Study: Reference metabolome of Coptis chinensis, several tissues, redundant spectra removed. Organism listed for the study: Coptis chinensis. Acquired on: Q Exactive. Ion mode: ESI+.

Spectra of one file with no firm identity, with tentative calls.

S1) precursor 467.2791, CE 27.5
467.2779|100 [C29H39O5+ precursor], 133.1014|55 [C10H13+], 67.0551|51 [C5H7+], 109.1015|38 [C8H13+], 99.0446|22 [C5H7O2+], 95.0860|21 [C7H11+], 91.0548|21 [C7H7+], 369.2418|21 [C24H33O3+ (loss of C5H6O2)], 81.0708|20 [C6H9+], 351.2316|20 [C24H31O2+], 57.0709|19 [C4H9+], 81.0341|18 [C5H5O+], 71.0863|14 [C5H11+], 93.0703|13 [C7H9+], 83.0861|12 [C6H11+], 69.0706|11 [C5H9+], 55.0552|10 [C4H7+], 183.1175|10 [C14H15+]
ID: Ion formula probably C29H39O5+. Estimated probability 0.77.

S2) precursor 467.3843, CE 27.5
170.1175|100 [C9H16NO2+], 188.1281|29 [C9H18NO3+], 107.0858|15 [C8H11+], 125.0961|14 [C8H13O+], 153.0910|12 [C9H13O2+], 97.1017|12 [C7H13+], 83.0862|11 [C6H11+], 142.1230|10 [C8H16NO+], 280.2636|10 [C18H34NO+], 135.0804|10 [C9H11O+], 67.0552|10 [C5H7+], 95.0859|9 [C7H11+], 109.1019|9 [C8H13+], 81.0705|7 [C6H9+], 124.1122|7 [C8H14N+], 55.0551|6 [C4H7+], 79.0551|5 [C6H7+], 93.0704|5 [C7H9+]
ID: Ion formula probably C27H51N2O4+. Estimated probability 0.71.

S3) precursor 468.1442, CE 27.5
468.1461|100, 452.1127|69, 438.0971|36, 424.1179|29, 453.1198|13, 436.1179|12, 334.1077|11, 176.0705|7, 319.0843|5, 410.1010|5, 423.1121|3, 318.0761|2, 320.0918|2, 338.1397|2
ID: Precursor loses CH4O to 436.1179. Ranked ion formulas (unconfirmed): C28H22NO6+ 0.79. Under C28H22NO6+: assigned ions: 452.1127 C27H18NO6+, 438.0971 C26H16NO6+, 436.1179 C27H18NO5+, 424.1179 C26H18NO5+, 410.1010 C25H16NO5+, 334.1077 C20H16NO4+, 176.0705 C10H10NO2+. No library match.

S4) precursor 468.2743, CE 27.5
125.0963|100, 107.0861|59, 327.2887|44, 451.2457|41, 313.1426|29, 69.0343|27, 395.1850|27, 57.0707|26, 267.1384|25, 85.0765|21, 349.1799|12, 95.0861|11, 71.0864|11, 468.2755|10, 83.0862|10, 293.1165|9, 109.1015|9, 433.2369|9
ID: Small ions: 125.0963 C8H13O+, 109.1015 C8H13+, 107.0861 C8H11+, 95.0861 C7H11+, 85.0765 C4H9N2+, 83.0862 C6H11+. No formula scored well. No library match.

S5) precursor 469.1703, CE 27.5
191.0704|100 [C11H11O3+], 85.0291|90 [C4H5O2+], 167.0703|75 [C9H11O3+], 223.0600|51 [C11H11O5+], 69.0343|45 [C4H5O+], 207.0652|44 [C11H11O4+], 123.0445|36 [C7H7O2+], 97.0290|33 [C5H5O2+], 219.0653|30 [C12H11O4+], 279.1227|28 [C15H19O5+], 277.1079|28 [C15H17O5+], 261.1117|26 [C15H17O4+], 307.1184|25 [C16H19O6+], 289.1073|22 [C16H17O5+], 181.0494|21 [C9H9O4+], 163.0393|20 [C9H7O3+], 127.0391|19 [C6H7O3+], 175.0393|19 [C10H7O3+]
ID: Likely formula C22H28O11 ([M+H]+, ion C22H29O11+). Estimated probability 0.82.

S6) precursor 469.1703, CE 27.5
191.0704|100 [C11H11O3+], 85.0291|90 [C4H5O2+], 167.0703|75 [C9H11O3+], 223.0600|51 [C11H11O5+], 69.0343|45 [C4H5O+], 207.0652|44 [C11H11O4+], 123.0445|36 [C7H7O2+], 97.0290|33 [C5H5O2+], 219.0653|30 [C12H11O4+], 279.1227|28 [C15H19O5+], 277.1079|28 [C15H17O5+], 261.1117|26 [C15H17O4+], 307.1184|25 [C16H19O6+], 289.1073|22 [C16H17O5+], 181.0494|21 [C9H9O4+], 163.0393|20 [C9H7O3+], 127.0391|19 [C6H7O3+], 175.0393|19 [C10H7O3+]
ID: Likely formula C22H28O11 ([M+H]+, ion C22H29O11+). Estimated probability 0.82.

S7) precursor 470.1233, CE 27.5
470.1227|100 [C27H20NO7+ precursor], 440.0762|33 [C25H14NO7+ (loss of C2H6)], 454.0917|29 [C26H16NO7+ (loss of CH4)], 426.0965|21 [C25H16NO6+ (loss of C2H4O)], 455.0977|13, 438.0966|11 [C26H16NO6+ (loss of CH4O)], 396.0876|11 [C24H14NO5+ (loss of C3H6O2)], 412.0817|10 [C24H14NO6+ (loss of C3H6O)], 336.1225|5, 308.0911|4 [C18H14NO4+], 398.0656|4 [C23H12NO6+ (loss of C4H8O)], 320.0920|4 [C19H14NO4+], 334.1069|3 [C20H16NO4+], 394.0719|2, 454.0312|2, 321.0989|1, 422.0652|1, 319.0854|1
ID: Likely formula C27H19NO7 ([M+H]+, ion C27H20NO7+). Estimated probability 0.82.

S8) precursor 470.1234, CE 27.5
470.1230|100 [C27H20NO7+ precursor], 440.0765|37 [C25H14NO7+ (loss of C2H6)], 454.0915|32 [C26H16NO7+ (loss of CH4)], 426.0969|22 [C25H16NO6+ (loss of C2H4O)], 455.0998|13 [C26H17NO7+•], 438.0966|12 [C26H16NO6+ (loss of CH4O)], 334.1068|12 [C20H16NO4+], 396.0872|11 [C24H14NO5+ (loss of C3H6O2)], 412.0807|11 [C24H14NO6+ (loss of C3H6O)], 319.0847|6 [C19H13NO4+•], 398.0661|5 [C23H12NO6+ (loss of C4H8O)], 320.0916|5 [C19H14NO4+], 394.0688|5, 422.0661|2, 308.0918|2 [C18H14NO4+], 441.0840|2, 425.0883|2, 409.0940|1
ID: Likely formula C27H19NO7 ([M+H]+, ion C27H20NO7+). Estimated probability 0.82.
